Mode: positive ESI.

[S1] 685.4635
685.4615/100 "precursor"
159.0274/20 "C4H8NaO5+"
309.1329/12
310.1359/9
107.0855/3 "C8H11+"
235.1309/3 "C12H20NaO3+"
236.1365/2
210.0759/2
521.3702/2
182.0806/2
131.8825/2
71.0858/2 "C5H11+"
306.1366/2
633.6912/2
222.1640/2
93.0698/2 "C7H9+"
94.0750/2
Interpretation: Likely formula C39H66O8 ([M+Na]+, ion C39H66NaO8+). This ion alone may not settle the call. RT = 586 s

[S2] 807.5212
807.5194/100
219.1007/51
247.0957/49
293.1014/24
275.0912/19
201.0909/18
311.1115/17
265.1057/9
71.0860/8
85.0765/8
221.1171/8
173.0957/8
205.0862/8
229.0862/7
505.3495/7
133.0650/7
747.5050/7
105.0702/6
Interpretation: By mass alone: 105.0702 C8H9+, 85.0765 C4H9N2+, 71.0860 C5H11+. No formula scored well. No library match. RT = 589 s

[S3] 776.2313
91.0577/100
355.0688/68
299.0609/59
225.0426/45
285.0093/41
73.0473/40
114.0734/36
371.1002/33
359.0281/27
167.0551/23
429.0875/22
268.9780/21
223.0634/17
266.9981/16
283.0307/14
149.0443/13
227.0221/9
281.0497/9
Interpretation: Likely siloxane background ion. RT = 591 s

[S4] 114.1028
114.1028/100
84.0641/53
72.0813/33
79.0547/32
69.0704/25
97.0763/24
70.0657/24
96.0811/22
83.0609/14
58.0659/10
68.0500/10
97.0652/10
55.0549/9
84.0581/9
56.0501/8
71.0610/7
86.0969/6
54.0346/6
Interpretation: Tentative composition C5H12N3+. RT = 584 s

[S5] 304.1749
113.0598/100 "C6H9O2+ (piece *CCOC(=O)C(=C)C)"
91.0547/11 "C7H7+"
69.0339/7 "C4H5O+ (piece *C(=O)C(=C)C)"
212.2373/3
58.0659/3
169.8052/2
194.2395/1
66.9919/1
Interpretation: [M+NH4]+ of C14H22O6, probably C=C(C)C(=O)OCCOCCOCCOC(=O)C(=C)C. Class: Carboxylic acids and derivatives. RT = 580 s.
Ranked candidates for C14H22O6 [M+NH4]+: C=C(C)C(=O)OCCOCCOCCOC(=O)C(=C)C, p=0.75 | not listed, p=0.25

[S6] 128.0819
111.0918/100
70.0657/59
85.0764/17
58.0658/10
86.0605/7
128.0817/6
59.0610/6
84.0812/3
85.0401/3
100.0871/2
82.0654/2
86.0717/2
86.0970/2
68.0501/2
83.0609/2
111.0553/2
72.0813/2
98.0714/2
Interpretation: Tentative composition C5H10N3O+. Some main peaks are unassigned, so the spectrum may be mixed. RT = 585 s

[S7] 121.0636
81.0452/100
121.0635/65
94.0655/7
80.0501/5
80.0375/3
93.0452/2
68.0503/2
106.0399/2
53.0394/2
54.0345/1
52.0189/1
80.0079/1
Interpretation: By mass alone: 81.0452 C4H5N2+. No formula scored well. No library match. RT = 584 s

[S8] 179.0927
137.0820/100 "C6H9N4+ (C2H2O lost)"
179.0926/36 "precursor"
95.0607/32 "C5H7N2+ (C3H4N2O lost)"
56.0138/17 "C2H2NO+ (C6H9N3 lost)"
97.0400/13 "C4H5N2O+ (C4H6N2 lost)"
68.0500/13 "C4H6N+ (C4H5N3O lost)"
120.0557/10 "C6H6N3+ (C2H5NO lost)"
138.1024/10
110.0713/9 "C5H8N3+ (C3H3NO lost)"
136.0869/8 "C7H10N3+ (HNCO lost)"
96.0559/8 "C4H6N3+ (C4H5NO lost)"
69.0453/7 "C3H5N2+ (C5H6N2O lost)"
138.0660/6 "C6H8N3O+ (C2H3N lost)"
97.0763/6 "C5H9N2+ (C3H2N2O lost)"
162.1024/5
83.0607/5 "C4H7N2+ (C4H4N2O lost)"
122.0712/4 "C6H8N3+ (C2H3NO lost)"
124.0870/4 "C6H10N3+ (C2HNO lost)"
Interpretation: Likely formula C8H10N4O ([M+H]+, ion C8H11N4O+). Class: Azoles. RT = 588 s.
Ranked candidates for C8H10N4O [M+H]+: 5-methyl-3-[(4-methylpyrazol-1-yl)methyl]-1,2,4-oxadiazole, Cc1cnn(Cc2noc(C)n2)c1, p=0.11 | 5-methyl-3-[(5-methylpyrazol-1-yl)methyl]-1,2,4-oxadiazole, Cc1nc(Cn2nccc2C)no1, p=0.05 | 5-methyl-3-[(3-methylpyrazol-1-yl)methyl]-1,2,4-oxadiazole, Cc1ccn(Cc2noc(C)n2)n1, p=0.04 | not listed, p=0.80

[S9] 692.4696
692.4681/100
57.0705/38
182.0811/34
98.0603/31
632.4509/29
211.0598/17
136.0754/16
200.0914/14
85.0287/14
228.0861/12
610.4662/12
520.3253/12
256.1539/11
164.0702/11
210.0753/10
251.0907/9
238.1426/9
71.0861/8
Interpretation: Precursor loses C2H4O2 to 632.4509. By mass alone: 85.0287 C4H5O2+, 71.0861 C5H11+, 57.0705 C4H9+. Formula candidates: C39H66NO9+, score 0.15. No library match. RT = 579 s

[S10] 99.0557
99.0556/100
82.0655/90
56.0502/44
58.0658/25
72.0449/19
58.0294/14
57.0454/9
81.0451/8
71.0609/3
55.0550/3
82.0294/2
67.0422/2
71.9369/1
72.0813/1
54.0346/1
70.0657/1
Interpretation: Likely formula C4H6N2O ([M+H]+, ion C4H7N2O+). RT = 593 s

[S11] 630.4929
241.0702/100 "C11H13O6+"
195.0648/38 "C10H11O4+"
169.0494/34 "C8H9O4+"
167.0702/30 "C9H11O3+"
123.0802/26 "C8H11O+"
71.0861/25 "C5H11+"
151.0743/24
223.0599/20 "C11H11O5+"
141.0542/19 "C7H9O3+"
57.0705/16 "C4H9+"
197.0803/16 "C10H13O4+"
149.0596/15 "C9H9O2+"
121.0648/15 "C8H9O+"
259.0808/13 "C11H15O7+"
169.0854/5 "C9H13O3+"
615.4111/5
231.9011/5
630.4981/5 "precursor"
Interpretation: Likely formula C35H64O8 ([M+NH4]+, ion C35H68NO8+). RT = 579 s

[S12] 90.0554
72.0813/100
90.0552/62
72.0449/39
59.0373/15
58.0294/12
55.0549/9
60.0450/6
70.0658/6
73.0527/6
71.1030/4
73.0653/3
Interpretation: Tentative composition C3H8NO2+. RT = 590 s

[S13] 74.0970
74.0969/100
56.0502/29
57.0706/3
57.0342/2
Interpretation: Tentative composition C4H12N+. RT = 577 s

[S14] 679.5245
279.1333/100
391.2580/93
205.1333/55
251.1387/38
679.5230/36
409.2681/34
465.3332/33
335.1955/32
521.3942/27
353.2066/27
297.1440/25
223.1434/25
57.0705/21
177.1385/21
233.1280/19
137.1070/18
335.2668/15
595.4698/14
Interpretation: By mass alone: 137.1070 C8H13N2+, 57.0705 C4H9+. Formula candidates: C39H71N2O7+, score 0.10. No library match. RT = 589 s

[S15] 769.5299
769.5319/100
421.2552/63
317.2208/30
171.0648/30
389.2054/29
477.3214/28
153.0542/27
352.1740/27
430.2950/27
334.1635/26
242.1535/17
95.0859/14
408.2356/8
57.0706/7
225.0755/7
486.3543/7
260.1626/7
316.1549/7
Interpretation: By mass alone: 95.0859 C7H11+, 57.0706 C4H9+. No formula scored well. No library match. RT = 578 s

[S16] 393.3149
393.3142/100 "precursor"
268.1817/40 "C19H24O+•"
69.0704/32 "C5H9+"
253.1574/10
57.0706/6 "C4H9+"
109.1011/6 "C8H13+"
209.1325/6 "C16H17+ (C12H24O lost)"
83.0860/6 "C6H11+"
67.0547/4 "C5H7+"
267.1739/4 "C19H23O+ (C9H18 lost)"
81.0703/4 "C6H9+"
95.0857/4 "C7H11+"
224.1557/4 "C17H20+•"
97.0650/4 "C6H9O+"
322.2523/4
55.0549/3 "C4H7+"
183.1167/3 "C14H15+"
157.1008/3 "C12H13+"
Interpretation: Tentatively Ergosta-4,6,8(14),22-tetraen-3-one, CC(C)C(C)C=CC(C)C1CCC2=C3C=CC4=CC(=O)CCC4(C)C3CCC21C (C28H40O, [M+H]+). RT = 589 s.
Ranked candidates for C28H40O [M+H]+: Ergosta-4,6,8(14),22-tetraen-3-one, CC(C)C(C)C=CC(C)C1CCC2=C3C=CC4=CC(=O)CCC4(C)C3CCC21C, p=0.66 | not listed, p=0.34

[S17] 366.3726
366.3723/100 "precursor"
69.0704/51 "C5H9+"
83.0859/41 "C6H11+"
57.0706/36 "C4H9+"
97.1014/36 "C7H13+"
349.3458/32 "C24H45O+ (NH3 lost)"
55.0549/31 "C4H7+"
95.0858/24 "C7H11+"
81.0703/24 "C6H9+"
71.0861/22 "C5H11+"
331.3352/19 "C24H43+ (H2O + NH3 lost)"
67.0548/14 "C5H7+"
109.1013/14 "C8H13+"
111.1170/13 "C8H15+"
121.1012/13 "C9H13+"
135.1168/12 "C10H15+"
93.0702/12 "C7H9+"
100.0759/11 "C5H10NO+"
Interpretation: Likely formula C24H47NO ([M+H]+, ion C24H48NO+). Class: Fatty Acyls. RT = 587 s

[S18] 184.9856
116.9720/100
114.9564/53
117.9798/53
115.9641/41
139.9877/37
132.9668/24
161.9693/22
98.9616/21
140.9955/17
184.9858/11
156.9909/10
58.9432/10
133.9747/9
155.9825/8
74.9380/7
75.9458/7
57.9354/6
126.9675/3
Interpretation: Likely inorganic or metal-containing ion. RT = 581 s

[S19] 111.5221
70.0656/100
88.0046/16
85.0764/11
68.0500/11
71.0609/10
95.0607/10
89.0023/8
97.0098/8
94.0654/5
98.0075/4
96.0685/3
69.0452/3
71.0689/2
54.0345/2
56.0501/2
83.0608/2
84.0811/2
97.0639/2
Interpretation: No formula scored well. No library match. RT = 581 s

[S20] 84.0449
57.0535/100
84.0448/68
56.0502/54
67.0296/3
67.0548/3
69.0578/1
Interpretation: Tentative composition C4H6NO+. The call may need more than this one scan. RT = 585 s

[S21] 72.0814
72.0813/100 "precursor"
55.0549/31 "C4H7+ (NH3 lost)"
57.0580/11
55.0186/2
56.0501/2 "C3H6N+ (CH4 lost)"
54.0345/1
53.0393/1
70.0656/1
Interpretation: Likely formula C4H9N ([M+H]+, ion C4H10N+). RT = 586 s.
Ranked candidates: Pyrrolidine, C1CCNC1 as [M+H]+, p=0.42 | 1-amino-2-methylpropan-2-ol, CC(C)(O)CN as [M+H-H2O]+, p=0.05 | not listed, p=0.53

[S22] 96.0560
96.0559/100 "precursor"
81.0452/67
54.0345/48 "C3H4N+ (CH2N2 lost)"
55.0298/41 "C2H3N2+ (C2H3N lost)"
69.0452/24 "C3H5N2+ (HCN lost)"
68.0499/23
55.0423/17
81.0578/14
55.0378/7
69.0534/7
79.0547/3
80.0498/3
67.0295/3
Interpretation: Tentative composition C4H6N3+. RT = 581 s.
Ranked candidates for C4H5N3 [M+H]+: 2-aminopyrimidine, Nc1ncccn1, p=0.14 | not listed, p=0.86

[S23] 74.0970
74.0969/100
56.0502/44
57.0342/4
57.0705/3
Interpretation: Tentative composition C4H12N+. RT = 589 s

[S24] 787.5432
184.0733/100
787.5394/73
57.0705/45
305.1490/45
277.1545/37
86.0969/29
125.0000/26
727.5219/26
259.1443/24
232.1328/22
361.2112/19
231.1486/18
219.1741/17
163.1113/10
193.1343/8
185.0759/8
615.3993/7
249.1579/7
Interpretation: Precursor loses C2H4O2 to 727.5219. By mass alone: 86.0969 C5H12N+, 57.0705 C4H9+. No formula scored well. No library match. RT = 581 s

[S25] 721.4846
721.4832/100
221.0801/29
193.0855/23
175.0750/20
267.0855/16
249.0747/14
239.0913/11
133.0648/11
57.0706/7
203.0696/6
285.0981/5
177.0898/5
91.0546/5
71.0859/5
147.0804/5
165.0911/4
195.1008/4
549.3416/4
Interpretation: By mass alone: 91.0546 C7H7+, 71.0859 C5H11+, 57.0706 C4H9+. Commonly read as 91.0546 (benzyl or tropylium), though other structures fit. Formula candidates: C41H70O8P+, score 0.09. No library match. RT = 593 s

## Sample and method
Acquired on: Q Exactive Plus
Preparation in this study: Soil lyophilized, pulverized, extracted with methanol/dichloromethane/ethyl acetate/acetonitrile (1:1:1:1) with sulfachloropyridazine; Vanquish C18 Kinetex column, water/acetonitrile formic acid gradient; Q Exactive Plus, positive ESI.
State: OK
Method: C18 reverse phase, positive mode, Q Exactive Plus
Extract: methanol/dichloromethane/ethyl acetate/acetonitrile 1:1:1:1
Setting: city
Material: backyard soil
Dataset: Universtiy of Oklahoma USA soils 2019
Repository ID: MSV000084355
